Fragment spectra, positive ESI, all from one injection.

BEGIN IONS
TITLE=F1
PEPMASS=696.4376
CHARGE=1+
89.0602 100 C4H9O2+
133.0860 62 C6H13O3+
87.0446 18 C4H7O2+
177.1122 17 C8H17O4+
131.0704 5 C6H11O3+
END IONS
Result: Likely HO-PEG15-OH, OCCOCCOCCOCCOCCOCCOCCOCCOCCOCCOCCOCCOCCOCCOCCO (C30H62O16, [M+NH4]+). Likely class: Organooxygen compounds. (p = 0.89). RT = 233 s.
Possible structures for C30H62O16 [M+NH4]+ (probability): HO-PEG15-OH, OCCOCCOCCOCCOCCOCCOCCOCCOCCOCCOCCOCCOCCOCCOCCO (0.89); not listed (0.11)

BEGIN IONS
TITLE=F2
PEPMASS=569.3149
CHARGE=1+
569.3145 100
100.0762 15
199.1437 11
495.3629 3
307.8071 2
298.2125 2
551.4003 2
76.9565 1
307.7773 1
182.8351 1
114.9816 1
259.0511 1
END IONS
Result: The ion is C24H50NaO13+. This ion alone may not settle the call. RT = 230 s

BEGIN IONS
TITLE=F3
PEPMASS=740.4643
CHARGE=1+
89.0603 100 C4H9O2+
133.0860 61 C6H13O3+
87.0446 20 C4H7O2+
177.1125 15 C8H17O4+
131.0703 5 C6H11O3+
END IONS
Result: Likely HO-PEG16-OH, OCCOCCOCCOCCOCCOCCOCCOCCOCCOCCOCCOCCOCCOCCOCCOCCO (C32H66O17, [M+NH4]+). Likely class: Organooxygen compounds. (p = 0.82). RT = 236 s.
Possible structures for C32H66O17 [M+NH4]+ (probability): HO-PEG16-OH, OCCOCCOCCOCCOCCOCCOCCOCCOCCOCCOCCOCCOCCOCCOCCOCCO (0.82); not listed (0.18)

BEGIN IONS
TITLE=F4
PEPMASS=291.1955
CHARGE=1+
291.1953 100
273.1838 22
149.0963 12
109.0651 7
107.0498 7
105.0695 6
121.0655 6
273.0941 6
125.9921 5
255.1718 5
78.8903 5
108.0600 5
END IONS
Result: Likely formula C18H26O3 ([M+H]+, ion C18H27O3+). RT = 275 s

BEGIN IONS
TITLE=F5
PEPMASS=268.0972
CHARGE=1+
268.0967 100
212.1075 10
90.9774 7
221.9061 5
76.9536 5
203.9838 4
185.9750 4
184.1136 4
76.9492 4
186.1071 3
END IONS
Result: The ion is C16H14NO3+. RT = 244 s

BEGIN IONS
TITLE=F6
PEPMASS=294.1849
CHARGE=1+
276.1747 100 C20H22N+ (loss of H2O)
294.1854 47 C20H24NO+ (precursor)
231.1170 37 C18H15+ (loss of C2H9NO)
216.0939 19 C17H12+•
193.1012 12 C15H13+
191.0858 11 C15H11+
84.0814 11 C5H10N+
205.1011 9 C16H13+ (loss of C4H11NO)
249.1274 7 C18H17O+ (loss of C2H7N)
157.0498 5
233.1318 5
215.0860 5
END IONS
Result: Likely E-10-Hydroxyamitriptyline, CN(C)CCC=C1c2ccccc2CC(O)c2ccccc21 (C20H23NO, [M+H]+). Likely class: Dibenzocycloheptenes. (p = 0.74). RT = 239 s.
Possible structures for C20H23NO [M+H]+ (probability): E-10-Hydroxyamitriptyline, CN(C)CCC=C1c2ccccc2CC(O)c2ccccc21 (0.74); CN(C)CCCC1(O)C=c2ccccc2=Cc2ccccc21 (0.04); CN(C)CCCC1(O)c2ccccc2C=Cc2ccccc21 (0.04); not listed (0.18)

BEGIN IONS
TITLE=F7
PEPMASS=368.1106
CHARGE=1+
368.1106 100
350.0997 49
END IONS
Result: Candidate ion formulas, none certain: C18H19NNaO6+, score 0.65; C15H18N3O8+, score 0.09. Top candidate: [M+Na]+ of C18H19NO6. RT = 275 s

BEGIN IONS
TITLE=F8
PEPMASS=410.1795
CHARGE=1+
350.1602 100 C18H24NO6+ (loss of C2H4O2)
382.1862 45 C19H28NO7+ (loss of CO)
300.0870 38
178.0858 32 C10H12NO2+
378.1541 31
332.1126 27 C17H18NO6+ (loss of C3H10O2)
228.1022 24 C14H14NO2+
204.1025 23 C12H14NO2+
346.1296 23 C18H20NO6+ (loss of C2H8O2)
256.0960 22 C12H16O6+•
318.1340 19 C17H20NO5+ (loss of C3H8O3)
304.1187 19 C16H18NO5+
272.0918 17
237.1359 14 C13H19NO3+•
306.1339 11 C16H20NO5+
364.1360 10
260.1280 9 C15H18NO3+
410.1774 8 C20H28NO8+ (precursor)
300.1183 7
322.1641 7
332.1472 6
318.0983 6
188.1064 6
200.1078 5 C13H14NO+
213.0394 5 C9H9O6+
151.0989 4
166.1440 4
124.8362 4
END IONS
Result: Likely formula C20H27NO8 ([M+H]+, ion C20H28NO8+). (p = 0.83). RT = 286 s

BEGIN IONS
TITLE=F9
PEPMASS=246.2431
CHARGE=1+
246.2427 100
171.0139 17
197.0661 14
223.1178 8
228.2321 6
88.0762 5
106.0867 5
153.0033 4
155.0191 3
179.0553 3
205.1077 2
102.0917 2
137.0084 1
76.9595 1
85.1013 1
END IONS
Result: Best ion formula, uncertain: C14H32NO2+. RT = 259 s

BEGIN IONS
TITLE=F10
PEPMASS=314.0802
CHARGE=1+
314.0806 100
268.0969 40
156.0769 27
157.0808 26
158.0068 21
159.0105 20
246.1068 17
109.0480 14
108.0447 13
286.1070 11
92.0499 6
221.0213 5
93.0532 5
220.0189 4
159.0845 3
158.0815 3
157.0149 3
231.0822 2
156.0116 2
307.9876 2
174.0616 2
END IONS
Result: Low-mass fragments fit 156.0769 C6H10N3O2+, 108.0447 C6H6NO+, 92.0499 C6H6N+. RT = 285 s

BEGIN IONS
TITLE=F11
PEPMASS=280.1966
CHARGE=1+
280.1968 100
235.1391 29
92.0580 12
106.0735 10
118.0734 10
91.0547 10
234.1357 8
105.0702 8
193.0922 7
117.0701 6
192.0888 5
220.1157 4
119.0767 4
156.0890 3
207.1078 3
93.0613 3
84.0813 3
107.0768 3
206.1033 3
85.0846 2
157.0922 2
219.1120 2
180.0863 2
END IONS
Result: Precursor loses C2H7N to 235.1391. RT = 277 s

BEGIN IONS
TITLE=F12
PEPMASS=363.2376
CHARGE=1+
291.1954 100 C18H27O3+ (loss of H8O4)
109.0652 30 C7H9O+
123.0808 23 C8H11O+
90.9771 22
273.1845 17
89.0604 11 C4H9O2+
81.0705 10 C6H9+
237.1482 10
158.9639 10
95.0494 10 C6H7O+
290.1019 9
149.0960 9 C10H13O+
127.0752 8 C7H11O2+
133.0860 7 C6H13O3+
131.0853 7 C10H11+
121.1018 6 C9H13+
93.0705 6 C7H9+
272.0916 6
177.1275 6 C12H17O+
221.1531 5
223.1336 5
309.2058 5 C18H29O4+ (loss of 3 H2O)
79.0547 5 C6H7+
95.0858 5 C7H11+
99.0807 5 C6H11O+
226.9511 5
97.1017 4 C7H13+
97.0654 4 C6H9O+
END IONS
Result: Likely formula C18H34O7 ([M+H]+, ion C18H35O7+). (p = 0.80). RT = 231 s

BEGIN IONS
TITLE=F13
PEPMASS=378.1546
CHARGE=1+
350.1235 100 C17H20NO7+ (loss of C2H4)
332.1129 95 C17H18NO6+ (loss of C2H6O)
378.1501 15
272.0914 13 C15H14NO4+
194.1176 10 C11H16NO2+
337.1243 8
290.1022 7 C15H16NO5+ (loss of C4H8O2)
290.1343 5
END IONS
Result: Best ion formula, uncertain: C19H24NO7+. (p = 0.75). RT = 252 s

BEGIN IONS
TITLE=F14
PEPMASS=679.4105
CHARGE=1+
89.0602 100 C4H9O2+
133.0859 59 C6H13O3+
87.0446 14 C4H7O2+
177.1124 13 C8H17O4+
END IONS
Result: Likely HO-PEG15-OH, OCCOCCOCCOCCOCCOCCOCCOCCOCCOCCOCCOCCOCCOCCOCCO (C30H62O16, [M+H]+). Likely class: Organooxygen compounds. (p = 0.86). RT = 234 s.
Possible structures for C30H62O16 [M+H]+ (probability): HO-PEG15-OH, OCCOCCOCCOCCOCCOCCOCCOCCOCCOCCOCCOCCOCCOCCOCCO (0.86); not listed (0.14)

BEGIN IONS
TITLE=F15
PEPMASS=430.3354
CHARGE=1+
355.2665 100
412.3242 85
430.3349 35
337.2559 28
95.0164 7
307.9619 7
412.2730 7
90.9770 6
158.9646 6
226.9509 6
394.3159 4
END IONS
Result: Candidate ion formulas, none certain: C24H48NO3S+, score 0.84. Top candidate: [M+H]+ of C24H47NO3S. Under C24H48NO3S+: main product ions: 412.3242 C24H46NO2S+, 394.3159 C24H44NOS+, 355.2665 C21H39O2S+, 337.2559 C21H37OS+, 95.0164 C2H7O2S+. RT = 282 s

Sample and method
MS platform: Q Exactive
Run type: pooled QC
Study: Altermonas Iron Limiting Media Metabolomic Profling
